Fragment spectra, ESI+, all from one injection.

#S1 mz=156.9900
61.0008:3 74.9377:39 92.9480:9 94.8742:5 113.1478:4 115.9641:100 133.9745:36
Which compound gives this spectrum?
Reads as inorganic or metal-containing ion. (p = 0.80). It comes off at 569 s.

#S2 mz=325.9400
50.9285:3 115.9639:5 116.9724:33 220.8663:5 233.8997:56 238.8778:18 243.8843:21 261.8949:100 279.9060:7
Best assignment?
Reads as inorganic or metal-containing ion. (p = 0.80). It comes off at 571 s.

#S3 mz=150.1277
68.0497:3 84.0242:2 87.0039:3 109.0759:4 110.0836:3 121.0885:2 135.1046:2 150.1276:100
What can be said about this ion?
The ion is C10H16N+. It comes off at 561 s.

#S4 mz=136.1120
54.0343:3[C3H4N+ loss of C6H10] 79.0448:2 109.0763:3 121.0883:3[C8H11N+•] 136.1119:100[C9H14N+ precursor]
What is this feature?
The ion is C9H14N+. (p = 1.00). It comes off at 565 s.

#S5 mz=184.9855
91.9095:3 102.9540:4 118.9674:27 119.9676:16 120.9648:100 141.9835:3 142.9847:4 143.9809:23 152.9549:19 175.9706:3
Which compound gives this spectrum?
Reads as inorganic or metal-containing ion. (p = 0.80). It comes off at 560 s.

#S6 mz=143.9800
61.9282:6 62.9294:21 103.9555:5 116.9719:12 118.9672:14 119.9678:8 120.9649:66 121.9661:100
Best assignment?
Reads as inorganic or metal-containing ion. (p = 0.80). It comes off at 575 s.

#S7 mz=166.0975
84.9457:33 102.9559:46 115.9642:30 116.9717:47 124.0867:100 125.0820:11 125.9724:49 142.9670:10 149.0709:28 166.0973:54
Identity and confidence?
Likely formula C8H11N3O ([M+H]+, ion C8H12N3O+). Much of the strong signal is not assigned to this ion. It comes off at 569 s.

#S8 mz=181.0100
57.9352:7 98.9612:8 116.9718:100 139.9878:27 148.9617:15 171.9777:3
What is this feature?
Reads as inorganic or metal-containing ion. (p = 0.80). It comes off at 567 s.

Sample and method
Organism: Homo sapiens
MS platform: Q Exactive
Time: Visit1
Clinical group: sleep deprivation
Method: C18 positive mode Q Exactive
Material: blood plasma
Extract: methanol-water (4:1)
Sampling clock time: 17:20
Dataset: ONR Primary - Human-Plasma
